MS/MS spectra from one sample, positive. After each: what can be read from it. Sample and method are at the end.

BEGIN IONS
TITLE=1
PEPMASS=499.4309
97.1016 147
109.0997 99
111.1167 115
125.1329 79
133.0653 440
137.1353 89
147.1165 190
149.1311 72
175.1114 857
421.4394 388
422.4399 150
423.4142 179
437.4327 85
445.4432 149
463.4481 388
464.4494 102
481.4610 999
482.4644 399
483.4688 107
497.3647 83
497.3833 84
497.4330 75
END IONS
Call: Low-mass fragments fit 125.1329 C9H17+, 111.1167 C8H15+, 97.1016 C7H13+. It comes off at 1056 s.

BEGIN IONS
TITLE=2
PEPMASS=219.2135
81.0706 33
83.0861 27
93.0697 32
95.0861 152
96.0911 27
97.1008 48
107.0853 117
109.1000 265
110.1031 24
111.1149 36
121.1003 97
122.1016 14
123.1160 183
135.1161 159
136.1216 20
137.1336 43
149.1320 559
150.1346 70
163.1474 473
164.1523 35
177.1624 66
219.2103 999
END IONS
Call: The ion is C16H27+. This scan alone may not settle the call. It comes off at 1044 s.

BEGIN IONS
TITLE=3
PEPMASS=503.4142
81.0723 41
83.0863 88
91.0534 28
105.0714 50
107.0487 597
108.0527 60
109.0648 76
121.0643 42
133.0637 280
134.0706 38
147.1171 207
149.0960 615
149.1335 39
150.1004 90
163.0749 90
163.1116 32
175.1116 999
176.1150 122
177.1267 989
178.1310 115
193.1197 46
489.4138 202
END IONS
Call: Peaks explained: 177.1267 C12H17O+, 175.1116 C12H15O+. Tentative composition C32H55O4+. It comes off at 1051 s.

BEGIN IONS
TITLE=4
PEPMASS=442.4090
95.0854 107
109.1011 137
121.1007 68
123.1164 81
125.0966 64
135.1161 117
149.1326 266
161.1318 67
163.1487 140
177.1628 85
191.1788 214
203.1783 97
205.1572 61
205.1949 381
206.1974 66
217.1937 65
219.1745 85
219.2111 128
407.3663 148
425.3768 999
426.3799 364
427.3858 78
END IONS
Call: C30H52NO+; most likely C30H48O as [M+NH4]+. No structure assigned. This scan alone may not settle the call. It comes off at 1053 s.

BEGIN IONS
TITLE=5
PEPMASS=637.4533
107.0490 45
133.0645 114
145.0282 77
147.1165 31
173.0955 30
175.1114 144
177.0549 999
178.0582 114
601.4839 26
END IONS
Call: Main product ions: 177.0549 C10H9O3+, 175.1114 C12H15O+, 145.0282 C9H5O2+, 133.0645 C9H9O+, 107.0490 C7H7O+. Tentative composition C40H61O6+. It comes off at 1045 s.

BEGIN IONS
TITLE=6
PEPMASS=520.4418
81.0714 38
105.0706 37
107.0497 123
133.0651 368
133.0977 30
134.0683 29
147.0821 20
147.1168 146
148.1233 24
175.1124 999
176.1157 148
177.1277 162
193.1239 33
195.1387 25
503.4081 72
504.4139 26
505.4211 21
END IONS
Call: Fragment formulas: 177.1277 C12H17O+, 175.1124 C12H15O+, 133.0651 C9H9O+, 107.0497 C7H7O+. C32H58NO4+; most likely C32H54O4 as [M+NH4]+. No structure assigned. It comes off at 1065 s.

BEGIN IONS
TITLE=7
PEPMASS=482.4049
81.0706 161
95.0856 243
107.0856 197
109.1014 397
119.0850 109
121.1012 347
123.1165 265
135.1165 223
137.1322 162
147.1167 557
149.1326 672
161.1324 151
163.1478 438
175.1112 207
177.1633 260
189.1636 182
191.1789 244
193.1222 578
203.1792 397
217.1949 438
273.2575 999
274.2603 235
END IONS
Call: Main product ions: 273.2575 C20H33+, 217.1949 C16H25+, 193.1222 C12H17O2+, 163.1478 C12H19+. C32H52NO2+; most likely C32H48O2 as [M+NH4]+. No structure assigned. It comes off at 1042 s.

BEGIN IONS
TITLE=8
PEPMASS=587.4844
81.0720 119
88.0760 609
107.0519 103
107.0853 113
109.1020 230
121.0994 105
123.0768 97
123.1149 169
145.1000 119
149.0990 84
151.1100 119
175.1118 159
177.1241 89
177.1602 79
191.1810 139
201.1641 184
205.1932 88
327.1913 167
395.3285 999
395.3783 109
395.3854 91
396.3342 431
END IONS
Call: Low-mass fragments fit 109.1020 C8H13+, 88.0760 C4H10NO+. It comes off at 1062 s.

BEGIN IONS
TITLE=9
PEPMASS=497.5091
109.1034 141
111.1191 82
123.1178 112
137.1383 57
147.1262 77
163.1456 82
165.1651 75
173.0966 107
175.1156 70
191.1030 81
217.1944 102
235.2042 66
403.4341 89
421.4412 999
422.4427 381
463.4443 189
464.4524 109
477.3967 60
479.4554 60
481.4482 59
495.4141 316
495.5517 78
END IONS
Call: Low-mass fragments fit 165.1651 C12H21+. It comes off at 1062 s.

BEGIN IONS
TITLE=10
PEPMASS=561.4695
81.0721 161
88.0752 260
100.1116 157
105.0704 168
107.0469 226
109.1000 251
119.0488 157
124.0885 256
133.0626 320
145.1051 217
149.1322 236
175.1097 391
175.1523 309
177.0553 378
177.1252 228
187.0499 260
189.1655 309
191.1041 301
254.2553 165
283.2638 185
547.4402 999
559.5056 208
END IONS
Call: Low-mass fragments fit 100.1116 C6H14N+, 88.0752 C4H10NO+. It comes off at 1054 s.

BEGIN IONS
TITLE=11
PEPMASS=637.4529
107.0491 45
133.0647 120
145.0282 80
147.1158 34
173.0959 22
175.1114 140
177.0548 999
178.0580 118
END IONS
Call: Fragment formulas: 177.0548 C10H9O3+, 175.1114 C12H15O+, 145.0282 C9H5O2+, 133.0647 C9H9O+, 107.0491 C7H7O+. Tentative composition C40H61O6+. It comes off at 1044 s.

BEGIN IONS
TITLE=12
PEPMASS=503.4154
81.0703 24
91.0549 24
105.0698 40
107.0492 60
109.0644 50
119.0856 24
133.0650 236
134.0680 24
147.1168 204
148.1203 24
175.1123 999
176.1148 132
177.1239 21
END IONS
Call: Ranked ion formulas (unconfirmed): C26H55N4O5+ (100% of fragment height). It comes off at 1054 s.

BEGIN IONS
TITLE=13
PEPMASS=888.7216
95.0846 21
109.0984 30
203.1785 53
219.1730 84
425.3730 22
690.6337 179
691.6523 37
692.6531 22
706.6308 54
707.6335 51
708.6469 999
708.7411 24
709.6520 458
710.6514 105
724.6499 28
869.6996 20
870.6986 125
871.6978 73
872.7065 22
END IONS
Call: Fragment formulas: 708.6469 C44H86NO5+, 690.6337 C44H84NO4+. Probably HexCer 44:1;O5, C50H97NO11, as [M+H]+. It comes off at 1063 s.

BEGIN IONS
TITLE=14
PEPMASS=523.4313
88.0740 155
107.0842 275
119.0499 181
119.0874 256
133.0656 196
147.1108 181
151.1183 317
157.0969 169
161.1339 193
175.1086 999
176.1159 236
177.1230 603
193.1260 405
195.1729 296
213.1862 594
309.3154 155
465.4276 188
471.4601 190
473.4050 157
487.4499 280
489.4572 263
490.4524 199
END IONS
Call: Low-mass fragments fit 88.0740 C4H10NO+. It comes off at 1052 s.

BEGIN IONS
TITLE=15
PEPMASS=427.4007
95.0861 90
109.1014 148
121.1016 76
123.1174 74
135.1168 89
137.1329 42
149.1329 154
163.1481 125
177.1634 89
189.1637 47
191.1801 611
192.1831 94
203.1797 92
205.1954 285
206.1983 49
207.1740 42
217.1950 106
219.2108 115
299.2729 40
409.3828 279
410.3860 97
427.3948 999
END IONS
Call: Low-mass fragments fit 95.0861 C7H11+. It comes off at 1042 s.

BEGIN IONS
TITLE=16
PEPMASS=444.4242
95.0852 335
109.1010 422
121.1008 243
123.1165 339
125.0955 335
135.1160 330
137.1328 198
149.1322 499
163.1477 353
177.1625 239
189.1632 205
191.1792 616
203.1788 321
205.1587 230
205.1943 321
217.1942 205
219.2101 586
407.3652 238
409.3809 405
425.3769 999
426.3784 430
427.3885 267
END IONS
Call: Main product ions: 409.3809 C30H49+, 219.2101 C16H27+, 191.1792 C14H23+, 163.1477 C12H19+, 109.1010 C8H13+, 95.0852 C7H11+. C30H54NO+; most likely C30H50O as [M+NH4]+. No structure assigned. It comes off at 1050 s.

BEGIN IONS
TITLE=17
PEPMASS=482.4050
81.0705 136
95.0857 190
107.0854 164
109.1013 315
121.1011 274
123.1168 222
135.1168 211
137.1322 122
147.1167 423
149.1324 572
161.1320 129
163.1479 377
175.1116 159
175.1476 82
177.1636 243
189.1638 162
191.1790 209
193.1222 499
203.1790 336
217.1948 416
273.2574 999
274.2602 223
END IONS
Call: Assigned ions: 273.2574 C20H33+, 217.1948 C16H25+, 193.1222 C12H17O2+. C32H52NO2+; most likely C32H48O2 as [M+NH4]+. No structure assigned. It comes off at 1043 s.

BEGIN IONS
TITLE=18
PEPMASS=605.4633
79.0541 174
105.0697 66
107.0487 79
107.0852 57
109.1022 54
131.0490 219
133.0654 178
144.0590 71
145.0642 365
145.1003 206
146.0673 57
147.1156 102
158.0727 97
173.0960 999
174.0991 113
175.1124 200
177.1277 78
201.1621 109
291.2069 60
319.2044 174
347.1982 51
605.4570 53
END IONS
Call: Peaks explained: 173.0960 C12H13O+, 145.0642 C10H9O+, 131.0490 C9H7O+. Tentative composition C40H61O4+. It comes off at 1046 s.

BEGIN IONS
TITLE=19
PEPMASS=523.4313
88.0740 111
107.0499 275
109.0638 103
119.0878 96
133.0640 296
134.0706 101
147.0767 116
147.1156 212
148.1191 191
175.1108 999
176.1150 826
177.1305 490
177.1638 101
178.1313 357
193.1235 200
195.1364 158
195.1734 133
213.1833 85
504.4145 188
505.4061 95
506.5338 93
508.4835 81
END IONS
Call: Low-mass fragments fit 88.0740 C4H10NO+. It comes off at 1055 s.

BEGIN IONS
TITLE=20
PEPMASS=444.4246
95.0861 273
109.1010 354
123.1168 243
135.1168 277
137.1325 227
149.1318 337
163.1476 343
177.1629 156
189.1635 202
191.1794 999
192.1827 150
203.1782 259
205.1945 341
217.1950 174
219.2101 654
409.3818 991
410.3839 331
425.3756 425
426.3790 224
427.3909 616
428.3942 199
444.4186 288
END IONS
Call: C30H54NO+; most likely C30H50O as [M+NH4]+. No structure assigned. This scan alone may not settle the call. It comes off at 1048 s.

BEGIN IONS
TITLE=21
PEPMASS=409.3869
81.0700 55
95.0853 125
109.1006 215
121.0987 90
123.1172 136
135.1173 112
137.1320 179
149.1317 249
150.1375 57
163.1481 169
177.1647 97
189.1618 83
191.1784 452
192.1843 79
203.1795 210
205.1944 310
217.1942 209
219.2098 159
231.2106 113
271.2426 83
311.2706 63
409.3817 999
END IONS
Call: The ion at 205.1944 would be the monomer if this is a proton-bound dimer. Ranked ion formulas (unconfirmed): C27H53S+ (82% of fragment height); C30H49+ (89% of fragment height). It comes off at 1058 s.

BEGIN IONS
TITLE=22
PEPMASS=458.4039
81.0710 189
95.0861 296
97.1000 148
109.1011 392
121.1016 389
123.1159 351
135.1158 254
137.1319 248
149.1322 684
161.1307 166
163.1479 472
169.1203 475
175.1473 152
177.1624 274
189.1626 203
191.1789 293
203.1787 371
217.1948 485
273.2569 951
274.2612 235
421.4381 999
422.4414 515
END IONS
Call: Fragment formulas: 273.2569 C20H33+, 217.1948 C16H25+, 203.1787 C15H23+, 163.1479 C12H19+, 109.1011 C8H13+, 95.0861 C7H11+. C30H52NO2+; most likely C30H48O2 as [M+NH4]+. No structure assigned. It comes off at 1058 s.

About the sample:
Source: Euphorbia hyssopifolia
Acquired on: Maxis II q-TOF
Preparation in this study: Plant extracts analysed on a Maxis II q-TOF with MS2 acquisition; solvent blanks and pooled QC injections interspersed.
Material: stem
Title: Various plant parts
Repository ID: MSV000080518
